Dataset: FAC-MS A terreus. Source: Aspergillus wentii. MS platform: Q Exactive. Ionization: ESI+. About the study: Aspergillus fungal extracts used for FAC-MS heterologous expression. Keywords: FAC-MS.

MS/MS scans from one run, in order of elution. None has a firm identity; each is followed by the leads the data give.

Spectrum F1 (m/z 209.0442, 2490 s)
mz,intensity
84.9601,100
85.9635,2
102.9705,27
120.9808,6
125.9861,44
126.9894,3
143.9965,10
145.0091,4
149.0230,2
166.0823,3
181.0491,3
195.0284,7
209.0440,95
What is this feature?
Reads as inorganic or metal-containing ion. Estimated probability 0.80.

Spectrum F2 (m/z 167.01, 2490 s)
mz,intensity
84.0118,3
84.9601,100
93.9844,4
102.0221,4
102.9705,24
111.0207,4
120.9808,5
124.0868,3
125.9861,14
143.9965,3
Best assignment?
Likely calcium adduct ion: CaC3H8N2O2Na+. Estimated probability 0.86.

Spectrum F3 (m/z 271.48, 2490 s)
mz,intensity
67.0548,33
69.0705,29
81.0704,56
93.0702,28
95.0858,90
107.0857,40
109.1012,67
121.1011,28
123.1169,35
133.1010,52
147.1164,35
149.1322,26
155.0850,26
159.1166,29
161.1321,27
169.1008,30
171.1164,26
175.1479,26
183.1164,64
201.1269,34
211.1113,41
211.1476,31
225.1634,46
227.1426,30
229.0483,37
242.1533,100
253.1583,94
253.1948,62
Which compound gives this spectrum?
No confident match or formula.

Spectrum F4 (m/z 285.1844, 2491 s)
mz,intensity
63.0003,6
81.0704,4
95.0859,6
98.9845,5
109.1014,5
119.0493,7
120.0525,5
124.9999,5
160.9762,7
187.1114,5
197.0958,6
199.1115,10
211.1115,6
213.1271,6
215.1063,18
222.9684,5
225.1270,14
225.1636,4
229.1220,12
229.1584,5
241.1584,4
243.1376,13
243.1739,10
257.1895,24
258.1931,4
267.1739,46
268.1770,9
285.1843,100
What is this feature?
Low-mass fragments fit 109.1014 C8H13+.

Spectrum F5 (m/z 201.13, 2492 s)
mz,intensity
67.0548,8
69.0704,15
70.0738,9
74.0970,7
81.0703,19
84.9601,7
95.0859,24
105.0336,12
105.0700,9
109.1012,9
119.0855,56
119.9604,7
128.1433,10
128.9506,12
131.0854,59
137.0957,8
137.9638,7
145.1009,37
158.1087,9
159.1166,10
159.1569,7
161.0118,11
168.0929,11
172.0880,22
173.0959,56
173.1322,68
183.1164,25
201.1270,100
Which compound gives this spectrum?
Low-mass fragments fit 128.1433 C8H18N+, 109.1012 C8H13+, 95.0859 C7H11+.

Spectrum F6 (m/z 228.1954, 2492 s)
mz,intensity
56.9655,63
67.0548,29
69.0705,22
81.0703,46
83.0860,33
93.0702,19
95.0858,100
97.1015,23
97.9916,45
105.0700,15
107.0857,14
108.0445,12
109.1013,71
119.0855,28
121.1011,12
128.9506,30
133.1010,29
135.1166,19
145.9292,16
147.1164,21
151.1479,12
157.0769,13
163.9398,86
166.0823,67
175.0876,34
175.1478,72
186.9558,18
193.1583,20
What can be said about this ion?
Low-mass fragments fit 109.1013 C8H13+, 97.1015 C7H13+, 95.0858 C7H11+.

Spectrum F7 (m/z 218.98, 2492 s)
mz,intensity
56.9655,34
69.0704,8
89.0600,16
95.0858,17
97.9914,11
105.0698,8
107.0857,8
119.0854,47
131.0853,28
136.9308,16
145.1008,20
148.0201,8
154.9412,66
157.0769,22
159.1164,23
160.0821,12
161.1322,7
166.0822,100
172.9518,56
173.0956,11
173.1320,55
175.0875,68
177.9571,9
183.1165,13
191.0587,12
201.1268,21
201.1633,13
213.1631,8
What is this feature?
Unknown.

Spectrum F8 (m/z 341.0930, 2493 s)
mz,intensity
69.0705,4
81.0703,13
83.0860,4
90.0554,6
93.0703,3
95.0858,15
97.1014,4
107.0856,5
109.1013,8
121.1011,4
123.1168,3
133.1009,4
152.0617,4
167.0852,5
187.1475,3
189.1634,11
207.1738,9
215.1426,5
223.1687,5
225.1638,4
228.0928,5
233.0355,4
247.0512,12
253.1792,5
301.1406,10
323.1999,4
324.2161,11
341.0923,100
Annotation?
Low-mass fragments fit 109.1013 C8H13+, 107.0856 C8H11+, 95.0858 C7H11+.

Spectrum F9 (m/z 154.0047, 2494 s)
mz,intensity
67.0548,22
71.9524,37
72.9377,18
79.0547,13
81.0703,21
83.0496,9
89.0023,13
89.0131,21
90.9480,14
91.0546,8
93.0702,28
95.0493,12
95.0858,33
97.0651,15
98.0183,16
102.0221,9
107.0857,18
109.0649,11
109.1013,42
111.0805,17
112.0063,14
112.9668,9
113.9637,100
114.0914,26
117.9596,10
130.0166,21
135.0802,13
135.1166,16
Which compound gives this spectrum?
No annotation.

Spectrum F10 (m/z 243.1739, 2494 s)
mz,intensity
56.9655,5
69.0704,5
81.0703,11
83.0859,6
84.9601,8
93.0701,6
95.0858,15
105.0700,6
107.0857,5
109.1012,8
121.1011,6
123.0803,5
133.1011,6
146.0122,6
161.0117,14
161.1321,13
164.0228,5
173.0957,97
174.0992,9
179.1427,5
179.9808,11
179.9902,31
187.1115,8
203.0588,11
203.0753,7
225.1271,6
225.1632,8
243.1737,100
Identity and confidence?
Low-mass fragments fit 161.1321 C12H17+, 109.1012 C8H13+, 95.0858 C7H11+.

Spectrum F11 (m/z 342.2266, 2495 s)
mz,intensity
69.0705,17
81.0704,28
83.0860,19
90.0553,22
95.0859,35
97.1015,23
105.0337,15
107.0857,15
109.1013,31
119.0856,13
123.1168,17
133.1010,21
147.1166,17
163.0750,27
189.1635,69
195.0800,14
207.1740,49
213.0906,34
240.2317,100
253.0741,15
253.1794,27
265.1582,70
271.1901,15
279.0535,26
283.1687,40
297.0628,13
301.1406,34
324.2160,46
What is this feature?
Low-mass fragments fit 109.1013 C8H13+, 97.1015 C7H13+, 95.0859 C7H11+.

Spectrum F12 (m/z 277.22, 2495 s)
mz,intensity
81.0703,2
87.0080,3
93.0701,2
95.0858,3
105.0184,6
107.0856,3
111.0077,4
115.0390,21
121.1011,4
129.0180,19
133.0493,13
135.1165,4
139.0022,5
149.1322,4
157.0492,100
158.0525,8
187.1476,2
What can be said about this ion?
Unassigned.

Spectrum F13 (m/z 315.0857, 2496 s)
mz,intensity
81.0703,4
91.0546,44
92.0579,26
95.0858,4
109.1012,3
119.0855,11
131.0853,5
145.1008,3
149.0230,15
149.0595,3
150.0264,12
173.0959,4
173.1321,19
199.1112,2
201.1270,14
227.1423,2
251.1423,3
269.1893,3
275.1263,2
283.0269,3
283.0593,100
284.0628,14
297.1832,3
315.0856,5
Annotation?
Low-mass fragments fit 119.0855 C9H11+, 91.0546 C7H7+.

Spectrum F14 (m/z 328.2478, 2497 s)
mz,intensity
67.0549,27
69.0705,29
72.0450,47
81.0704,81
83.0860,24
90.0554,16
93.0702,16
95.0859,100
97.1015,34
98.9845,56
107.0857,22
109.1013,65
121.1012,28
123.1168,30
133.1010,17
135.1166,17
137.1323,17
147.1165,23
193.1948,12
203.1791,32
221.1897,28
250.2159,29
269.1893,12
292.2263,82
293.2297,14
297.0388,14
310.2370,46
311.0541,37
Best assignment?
Low-mass fragments fit 109.1013 C8H13+, 97.1015 C7H13+, 95.0859 C7H11+.

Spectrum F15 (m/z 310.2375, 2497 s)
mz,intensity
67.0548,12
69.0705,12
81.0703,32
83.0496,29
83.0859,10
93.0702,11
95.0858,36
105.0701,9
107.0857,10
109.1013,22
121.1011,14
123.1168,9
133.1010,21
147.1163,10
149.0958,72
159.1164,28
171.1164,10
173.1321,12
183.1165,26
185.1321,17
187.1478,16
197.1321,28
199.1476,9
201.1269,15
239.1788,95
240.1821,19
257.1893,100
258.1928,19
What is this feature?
Low-mass fragments fit 149.0958 C10H13O+, 109.1013 C8H13+, 95.0858 C7H11+.

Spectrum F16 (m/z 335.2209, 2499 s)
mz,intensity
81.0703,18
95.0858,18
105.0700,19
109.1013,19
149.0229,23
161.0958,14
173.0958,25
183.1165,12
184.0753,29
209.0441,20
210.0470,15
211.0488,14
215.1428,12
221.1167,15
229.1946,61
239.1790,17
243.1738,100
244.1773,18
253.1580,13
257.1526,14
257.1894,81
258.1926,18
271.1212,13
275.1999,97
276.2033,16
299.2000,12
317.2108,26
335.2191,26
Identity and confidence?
Low-mass fragments fit 109.1013 C8H13+, 105.0700 C8H9+, 95.0858 C7H11+.

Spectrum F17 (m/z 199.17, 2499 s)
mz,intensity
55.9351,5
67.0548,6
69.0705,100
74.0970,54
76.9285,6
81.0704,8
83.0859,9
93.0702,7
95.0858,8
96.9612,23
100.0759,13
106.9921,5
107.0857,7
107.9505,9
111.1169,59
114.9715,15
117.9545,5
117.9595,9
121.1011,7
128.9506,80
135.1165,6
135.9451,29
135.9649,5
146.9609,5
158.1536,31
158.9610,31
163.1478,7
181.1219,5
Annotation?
Low-mass fragments fit 111.1169 C8H15+, 95.0858 C7H11+.

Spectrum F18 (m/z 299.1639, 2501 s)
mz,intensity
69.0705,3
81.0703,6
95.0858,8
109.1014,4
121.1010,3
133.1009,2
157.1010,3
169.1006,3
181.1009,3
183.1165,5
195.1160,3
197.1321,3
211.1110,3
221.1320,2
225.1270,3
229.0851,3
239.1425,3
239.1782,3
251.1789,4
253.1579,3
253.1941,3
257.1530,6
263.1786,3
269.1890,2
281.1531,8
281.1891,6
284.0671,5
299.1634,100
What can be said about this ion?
Low-mass fragments fit 169.1006 C13H13+, 109.1014 C8H13+, 95.0858 C7H11+.

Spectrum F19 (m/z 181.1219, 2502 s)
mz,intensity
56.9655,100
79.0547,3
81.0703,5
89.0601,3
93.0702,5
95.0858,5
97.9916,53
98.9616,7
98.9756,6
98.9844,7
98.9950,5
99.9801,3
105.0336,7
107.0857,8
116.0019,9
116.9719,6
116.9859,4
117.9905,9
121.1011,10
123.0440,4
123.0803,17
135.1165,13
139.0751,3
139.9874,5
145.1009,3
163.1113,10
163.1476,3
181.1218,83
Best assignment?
Low-mass fragments fit 163.1113 C11H15O+, 135.1165 C10H15+, 123.0803 C8H11O+.
